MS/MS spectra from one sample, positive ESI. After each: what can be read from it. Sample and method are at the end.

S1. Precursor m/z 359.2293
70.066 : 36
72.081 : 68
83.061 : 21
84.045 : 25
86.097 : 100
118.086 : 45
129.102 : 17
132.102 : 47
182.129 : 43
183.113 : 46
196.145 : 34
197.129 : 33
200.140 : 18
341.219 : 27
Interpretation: Losses from the precursor: H2O to 341.219. Fragment formulas: 183.113 C9H15N2O2+, 182.129 C9H16N3O+, 132.102 C6H14NO2+, 118.086 C5H12NO2+, 86.097 C5H12N+, 72.081 C4H10N+. Tentatively Gln-Val-Leu, CC(C)CC(NC(=O)C(NC(=O)C(N)CCC(N)=O)C(C)C)C(=O)O or a related isomer (C16H30N4O5, [M+H]+). Confidence 0.51. tR 1.6 min.
Ranked candidates for C16H30N4O5 [M+H]+: Gln-Val-Leu, CC(C)CC(NC(=O)C(NC(=O)C(N)CCC(N)=O)C(C)C)C(=O)O, p=33%; Gln-Val-Ile, CCC(C)C(NC(=O)C(NC(=O)C(N)CCC(N)=O)C(C)C)C(=O)O, p=12%; not listed, p=55%

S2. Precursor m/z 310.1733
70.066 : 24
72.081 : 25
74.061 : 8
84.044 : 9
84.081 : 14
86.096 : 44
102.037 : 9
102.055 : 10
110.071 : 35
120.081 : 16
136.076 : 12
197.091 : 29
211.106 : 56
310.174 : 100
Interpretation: Peaks explained: 211.106 C8H16N2NaO3+, 197.091 C7H14N2NaO3+, 110.071 C5H8N3+, 86.096 C5H12N+. C13H25N3NaO4+; most likely C13H25N3O4 as [M+Na]+. No structure assigned. Confidence 0.89. tR 1.7 min.
Ranked candidates for C13H25N3O4 [M+Na]+: Gly-Ile-Val, CCC(C)C(NC(=O)CN)C(=O)NC(C(=O)O)C(C)C, p=13%; Gly-Leu-Val, CC(C)CC(NC(=O)CN)C(=O)NC(C(=O)O)C(C)C, p=4%; Ile-Gly-Val, CCC(C)C(N)C(=O)NCC(=O)NC(C(=O)O)C(C)C, p=3%; not listed, p=80%

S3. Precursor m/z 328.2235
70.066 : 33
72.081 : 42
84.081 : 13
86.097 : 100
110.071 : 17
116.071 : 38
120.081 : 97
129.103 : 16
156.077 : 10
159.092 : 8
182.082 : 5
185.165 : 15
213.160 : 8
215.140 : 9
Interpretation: Fragments: 120.081 C8H10N+, 86.097 C5H12N+. Tentatively Leu-Val-Pro, CC(C)CC(N)C(=O)NC(C(=O)N1CCCC1C(=O)O)C(C)C or a related isomer (C16H29N3O4, [M+H]+). Confidence 0.52. tR 1.7 min.
Ranked candidates for C16H29N3O4 [M+H]+: Val-Ile-Pro, CCC(C)C(NC(=O)C(N)C(C)C)C(=O)N1CCCC1C(=O)O, p=15%; Val-Leu-Pro, CC(C)CC(NC(=O)C(N)C(C)C)C(=O)N1CCCC1C(=O)O, p=14%; Leu-Val-Pro, CC(C)CC(N)C(=O)NC(C(=O)N1CCCC1C(=O)O)C(C)C, p=8%; Ile-Val-Pro, CCC(C)C(N)C(=O)NC(C(=O)N1CCCC1C(=O)O)C(C)C, p=5%; not listed, p=58%

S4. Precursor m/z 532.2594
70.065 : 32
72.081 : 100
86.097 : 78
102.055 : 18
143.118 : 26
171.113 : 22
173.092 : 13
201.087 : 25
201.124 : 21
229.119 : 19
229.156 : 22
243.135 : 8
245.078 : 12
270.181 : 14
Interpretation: By mass alone: 173.092 C7H13N2O3+, 143.118 C7H15N2O+, 102.055 C4H8NO2+, 86.097 C5H12N+, 72.081 C4H10N+, 70.065 C4H8N+. Often a marker: 86.097 (leucine or isoleucine immonium), 70.065 (proline immonium); isomers are possible. tR 1.5 min.

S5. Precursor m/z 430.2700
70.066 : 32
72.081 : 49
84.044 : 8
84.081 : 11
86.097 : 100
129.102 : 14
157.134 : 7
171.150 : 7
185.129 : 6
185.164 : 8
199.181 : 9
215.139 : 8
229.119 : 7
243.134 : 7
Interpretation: Tentative formulas, best first: C24H36N3O4+, score 0.60. If right, neutral C24H35N3O4, [M+H]+. If C24H36N3O4+: assigned ions: 215.139 C10H19N2O3+, 199.181 C11H23N2O+, 86.097 C5H12N+, 84.081 C5H10N+, 72.081 C4H10N+, 70.066 C4H8N+. tR 1.9 min.

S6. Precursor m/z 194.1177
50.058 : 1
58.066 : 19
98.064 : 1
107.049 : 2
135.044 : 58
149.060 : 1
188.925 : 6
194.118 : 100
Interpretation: Losses from the precursor: C3H9N to 135.044. Fragments: 135.044 C8H7O2+, 58.066 C3H8N+. [M]+ of C11H16NO2; best candidate, uncertain: (4-carboxyphenyl)methyl-trimethylazanium, C[N+](C)(C)Cc1ccc(C(=O)O)cc1. Confidence 0.58. tR 1.9 min.
Ranked candidates for C11H16NO2 [M]+: (4-carboxyphenyl)methyl-trimethylazanium, C[N+](C)(C)Cc1ccc(C(=O)O)cc1, p=58%; (3-carboxyphenyl)methyl-trimethylazanium, C[N+](C)(C)Cc1cccc(C(=O)O)c1, p=6%; not listed, p=36%

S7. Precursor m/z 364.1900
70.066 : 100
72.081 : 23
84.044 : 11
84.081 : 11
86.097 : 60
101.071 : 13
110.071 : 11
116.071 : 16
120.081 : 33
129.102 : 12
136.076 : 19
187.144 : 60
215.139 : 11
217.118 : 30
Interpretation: Peaks explained: 86.097 C5H12N+, 70.066 C4H8N+. Ion formula probably C15H30N3O5S+. Confidence 0.70. tR 1.5 min.

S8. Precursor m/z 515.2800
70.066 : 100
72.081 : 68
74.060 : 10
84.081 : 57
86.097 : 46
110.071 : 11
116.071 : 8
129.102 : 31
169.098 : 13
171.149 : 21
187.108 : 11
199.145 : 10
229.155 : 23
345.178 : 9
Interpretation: By mass alone: 171.149 C9H19N2O+, 169.098 C8H13N2O2+, 110.071 C5H8N3+, 86.097 C5H12N+, 84.081 C5H10N+, 74.060 C3H8NO+, 72.081 C4H10N+, 70.066 C4H8N+. Often a marker: 86.097 (leucine or isoleucine immonium), 84.081 (lysine or pipecolate immonium), 70.066 (proline immonium); isomers are possible. tR 1.5 min.

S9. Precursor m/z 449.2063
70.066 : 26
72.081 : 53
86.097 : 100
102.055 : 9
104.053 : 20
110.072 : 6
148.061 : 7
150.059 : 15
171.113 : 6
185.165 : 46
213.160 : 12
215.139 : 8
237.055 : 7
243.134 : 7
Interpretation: Ion formula probably C18H33N4O7S+. A better scan would help confirm this. Confidence 0.73. tR 1.6 min.

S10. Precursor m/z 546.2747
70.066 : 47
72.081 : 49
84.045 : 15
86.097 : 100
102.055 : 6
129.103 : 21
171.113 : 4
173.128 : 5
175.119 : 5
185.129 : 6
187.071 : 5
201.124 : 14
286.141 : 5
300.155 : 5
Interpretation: Ion formula probably C23H40N5O10+. This spectrum alone may not be enough to confirm it. Confidence 0.67. tR 1.8 min.

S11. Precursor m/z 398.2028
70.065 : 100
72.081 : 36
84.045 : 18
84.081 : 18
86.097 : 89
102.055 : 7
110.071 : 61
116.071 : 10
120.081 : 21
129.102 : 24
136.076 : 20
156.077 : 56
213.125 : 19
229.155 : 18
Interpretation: C17H28N5O6+; most likely C17H27N5O6 as [M+H]+. No structure assigned. A better scan would help confirm this. Confidence 0.78. tR 1.9 min.

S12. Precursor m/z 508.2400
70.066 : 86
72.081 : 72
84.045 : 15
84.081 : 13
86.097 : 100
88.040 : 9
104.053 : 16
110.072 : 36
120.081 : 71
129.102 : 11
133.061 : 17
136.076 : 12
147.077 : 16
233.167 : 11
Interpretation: Main product ions: 86.097 C5H12N+, 70.066 C4H8N+. Tentatively Asn-Leu-Phe-Asp, CC(C)CC(NC(=O)C(N)CC(N)=O)C(=O)NC(Cc1ccccc1)C(=O)NC(CC(=O)O)C(=O)O or a related isomer (C23H33N5O8, [M+H]+). Confidence 0.51. tR 1.9 min.

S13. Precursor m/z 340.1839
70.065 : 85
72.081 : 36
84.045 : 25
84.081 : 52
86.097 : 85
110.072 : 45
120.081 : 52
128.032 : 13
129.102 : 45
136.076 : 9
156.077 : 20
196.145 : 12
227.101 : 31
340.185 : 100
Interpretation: C14H27N3NaO5+; most likely C14H27N3O5 as [M+Na]+. No structure assigned. Confidence 0.74. tR 1.9 min.

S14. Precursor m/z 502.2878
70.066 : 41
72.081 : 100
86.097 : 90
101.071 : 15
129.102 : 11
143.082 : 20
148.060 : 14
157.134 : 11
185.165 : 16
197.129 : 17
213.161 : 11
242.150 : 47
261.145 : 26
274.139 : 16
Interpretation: Peaks explained: 242.150 C11H20N3O3+, 86.097 C5H12N+, 72.081 C4H10N+. Ion formula probably C22H40N5O8+. Confidence 0.66. tR 1.8 min.

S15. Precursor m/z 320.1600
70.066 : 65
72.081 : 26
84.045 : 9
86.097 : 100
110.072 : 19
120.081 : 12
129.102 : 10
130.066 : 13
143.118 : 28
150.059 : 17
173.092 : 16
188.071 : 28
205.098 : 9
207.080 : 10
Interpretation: Tentatively Pro-Gly-Phe, O=C(CNC(=O)C1CCCN1)NC(Cc1ccccc1)C(=O)O or a related isomer (C16H21N3O4, [M+H]+). A better scan would help confirm this. Confidence 0.59. tR 1.6 min.
Ranked candidates for C16H21N3O4 [M+H]+: Pro-Gly-Phe, O=C(CNC(=O)C1CCCN1)NC(Cc1ccccc1)C(=O)O, p=59%; not listed, p=41%

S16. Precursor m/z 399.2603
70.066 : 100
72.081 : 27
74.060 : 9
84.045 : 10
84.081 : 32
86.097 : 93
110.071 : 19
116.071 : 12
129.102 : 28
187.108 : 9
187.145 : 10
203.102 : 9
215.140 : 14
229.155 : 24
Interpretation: C19H35N4O5+; most likely C19H34N4O5 as [M+H]+. No structure assigned. A better scan would help confirm this. Confidence 0.91. tR 1.5 min.

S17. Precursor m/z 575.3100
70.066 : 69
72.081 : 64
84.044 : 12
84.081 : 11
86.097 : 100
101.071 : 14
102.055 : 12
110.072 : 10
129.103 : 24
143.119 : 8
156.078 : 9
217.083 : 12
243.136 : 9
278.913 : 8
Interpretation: By mass alone: 102.055 C4H8NO2+, 101.071 C4H9N2O+, 86.097 C5H12N+, 84.081 C5H10N+, 84.044 C4H6NO+, 72.081 C4H10N+, 70.066 C4H8N+. Often a marker: 86.097 (leucine or isoleucine immonium), 70.066 (proline immonium); isomers are possible. Tentative formulas, best first: C32H44N2NaO6+, score 0.16. tR 1.8 min.

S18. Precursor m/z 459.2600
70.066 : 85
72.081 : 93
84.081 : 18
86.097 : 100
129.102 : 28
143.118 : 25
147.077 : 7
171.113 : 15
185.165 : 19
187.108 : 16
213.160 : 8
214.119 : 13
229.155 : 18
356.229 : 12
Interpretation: Ion formula probably C24H35N4O5+. This spectrum alone may not be enough to confirm it. Confidence 0.58. tR 1.6 min.
Ranked candidates for C24H34N4O5 [M+H]+: CC(C)C(N)C(=O)N1CCCC1C(=O)N1CCCC1C(=O)NC(Cc1ccccc1)C(=O)O (in silico), p=12%; not listed, p=88%

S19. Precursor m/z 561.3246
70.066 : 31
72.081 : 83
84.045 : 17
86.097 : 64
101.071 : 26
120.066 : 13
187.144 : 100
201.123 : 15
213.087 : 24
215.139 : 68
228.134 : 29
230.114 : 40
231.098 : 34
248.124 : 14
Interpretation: C24H45N6O9+; most likely C24H44N6O9 as [M+H]+. No structure assigned. Confidence 0.72. tR 1.9 min.

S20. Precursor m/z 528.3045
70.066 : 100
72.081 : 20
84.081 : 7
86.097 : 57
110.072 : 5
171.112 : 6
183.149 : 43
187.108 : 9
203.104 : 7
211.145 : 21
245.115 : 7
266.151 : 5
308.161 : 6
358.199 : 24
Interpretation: Assigned ions: 211.145 C11H19N2O2+, 183.149 C10H19N2O+, 86.097 C5H12N+, 70.066 C4H8N+. Ion formula probably C24H42N5O8+. Confidence 0.70. tR 1.7 min.

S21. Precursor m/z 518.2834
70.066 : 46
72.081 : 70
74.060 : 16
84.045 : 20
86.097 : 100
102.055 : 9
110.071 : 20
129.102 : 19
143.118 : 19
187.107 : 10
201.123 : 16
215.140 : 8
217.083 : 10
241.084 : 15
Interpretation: C22H40N5O9+; most likely C22H39N5O9 as [M+H]+. No structure assigned. A better scan would help confirm this. Confidence 0.70. tR 1.8 min.

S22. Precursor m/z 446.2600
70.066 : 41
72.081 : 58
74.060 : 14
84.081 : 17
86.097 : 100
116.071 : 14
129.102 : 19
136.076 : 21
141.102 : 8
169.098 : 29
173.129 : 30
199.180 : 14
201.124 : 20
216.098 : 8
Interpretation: C19H36N5O7+; most likely C19H35N5O7 as [M+H]+. No structure assigned. A better scan would help confirm this. Confidence 0.85. tR 1.6 min.
Ranked candidates for C19H35N5O7 [M+H]+: CC(C)CC(NC(=O)C(CO)NC(=O)C(CCC(N)=O)NC(=O)C(N)C(C)C)C(=O)O (in silico), p=8%; CCC(C)C(NC(=O)C(CO)NC(=O)C(CCC(N)=O)NC(=O)C(N)C(C)C)C(=O)O (in silico), p=4%; not listed, p=88%

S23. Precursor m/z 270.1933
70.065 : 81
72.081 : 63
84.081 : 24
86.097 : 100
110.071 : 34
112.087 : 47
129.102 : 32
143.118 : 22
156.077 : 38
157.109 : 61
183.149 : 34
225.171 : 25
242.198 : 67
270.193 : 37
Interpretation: Losses from the precursor: CO to 242.198, CH3NO to 225.171. Main product ions: 242.198 C11H24N5O+, 86.097 C5H12N+, 72.081 C4H10N+, 70.065 C4H8N+. Tentatively CCC(C)C(NC(=O)C(N)CCCN=C(N)N)C(=O)O or a related isomer (C12H25N5O3, [M+H-H2O]+). Class: Carboxylic acids and derivatives. Confidence 0.52. tR 1.9 min.

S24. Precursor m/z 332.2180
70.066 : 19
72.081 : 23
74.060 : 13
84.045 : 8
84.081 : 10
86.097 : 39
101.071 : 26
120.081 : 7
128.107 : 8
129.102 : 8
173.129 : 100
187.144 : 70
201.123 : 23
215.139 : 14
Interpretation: C15H30N3O5+; most likely C15H29N3O5 as [M+H]+. No structure assigned. Confidence 0.97. tR 1.6 min.
Ranked candidates for C15H29N3O5 [M+H]+: Thr-Val-Leu, CC(C)CC(NC(=O)C(NC(=O)C(N)C(C)O)C(C)C)C(=O)O, p=20%; Thr-Val-Ile, CCC(C)C(NC(=O)C(NC(=O)C(N)C(C)O)C(C)C)C(=O)O, p=14%; not listed, p=66%

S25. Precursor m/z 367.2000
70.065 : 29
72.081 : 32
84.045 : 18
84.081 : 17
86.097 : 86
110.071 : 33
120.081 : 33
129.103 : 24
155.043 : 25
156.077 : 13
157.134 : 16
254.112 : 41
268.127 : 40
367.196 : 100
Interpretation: By mass alone: 157.134 C8H17N2O+, 120.081 C8H10N+, 110.071 C5H8N3+, 86.097 C5H12N+, 84.081 C5H10N+, 84.045 C4H6NO+, 72.081 C4H10N+, 70.065 C4H8N+. Often a marker: 120.081 (phenylalanine immonium), 110.071 (histidine immonium), 86.097 (leucine or isoleucine immonium); isomers are possible. tR 1.7 min.

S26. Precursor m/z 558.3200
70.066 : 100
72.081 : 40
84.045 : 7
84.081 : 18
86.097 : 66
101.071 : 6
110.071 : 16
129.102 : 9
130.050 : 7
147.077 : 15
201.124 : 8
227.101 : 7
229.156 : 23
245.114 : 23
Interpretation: By mass alone: 147.077 C5H11N2O3+, 130.050 C5H8NO3+, 110.071 C5H8N3+, 86.097 C5H12N+, 84.081 C5H10N+, 84.045 C4H6NO+, 72.081 C4H10N+, 70.066 C4H8N+. Often a marker: 110.071 (histidine immonium), 86.097 (leucine or isoleucine immonium), 84.081 (lysine or pipecolate immonium); isomers are possible. tR 1.9 min.

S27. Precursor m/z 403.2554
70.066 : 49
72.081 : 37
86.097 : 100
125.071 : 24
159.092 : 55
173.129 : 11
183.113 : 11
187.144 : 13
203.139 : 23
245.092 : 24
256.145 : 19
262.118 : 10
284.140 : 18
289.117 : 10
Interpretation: Main product ions: 159.092 C10H11N2+, 86.097 C5H12N+, 70.066 C4H8N+. C18H35N4O6+; most likely C18H34N4O6 as [M+H]+. No structure assigned. Confidence 0.87. tR 1.6 min.

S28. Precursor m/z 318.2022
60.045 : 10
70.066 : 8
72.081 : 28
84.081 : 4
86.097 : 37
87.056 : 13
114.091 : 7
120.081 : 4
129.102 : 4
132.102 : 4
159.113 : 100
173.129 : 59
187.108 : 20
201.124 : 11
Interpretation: Fragments: 173.129 C8H17N2O2+, 159.113 C7H15N2O2+, 86.097 C5H12N+, 72.081 C4H10N+. Tentatively Ser-Val-Leu, CC(C)CC(NC(=O)C(NC(=O)C(N)CO)C(C)C)C(=O)O or a related isomer (C14H27N3O5, [M+H]+). Class: Carboxylic acids and derivatives. Confidence 0.52. tR 1.8 min.
Ranked candidates for C14H27N3O5 [M+H]+: Ser-Val-Ile, CCC(C)C(NC(=O)C(NC(=O)C(N)CO)C(C)C)C(=O)O, p=20%; Ser-Val-Leu, CC(C)CC(NC(=O)C(NC(=O)C(N)CO)C(C)C)C(=O)O, p=15%; Ser-Leu-Val, CC(C)CC(NC(=O)C(N)CO)C(=O)NC(C(=O)O)C(C)C, p=7%; not listed, p=58%

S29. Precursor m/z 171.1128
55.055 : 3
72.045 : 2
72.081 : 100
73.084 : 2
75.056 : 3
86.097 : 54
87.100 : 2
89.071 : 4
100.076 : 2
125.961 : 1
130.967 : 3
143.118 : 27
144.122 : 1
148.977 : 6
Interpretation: Losses from the precursor: CO to 143.118. Ion formula C8H15N2O2+; adduct and structure open. A better scan would help confirm this. Confidence 0.98. tR 1.8 min.
Ranked candidates for C8H14N2O2 [M+H]+: 2-methyl-5-propan-2-yl-2,5-dihydropyrazine-3,6-diol, CC1N=C(O)C(C(C)C)N=C1O, p=11%; 3-(2-methylpropyl)piperazine-2,5-dione, CC(C)CC1NC(=O)CNC1=O, p=3%; not listed, p=86%

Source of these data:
Sample origin: Mus musculus
Instrument: Q Exactive
Material: duodenum
Extract: methanol-water (1:1)
Method: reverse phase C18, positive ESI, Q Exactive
Title: ABX 3D Mouse Plates 1-16
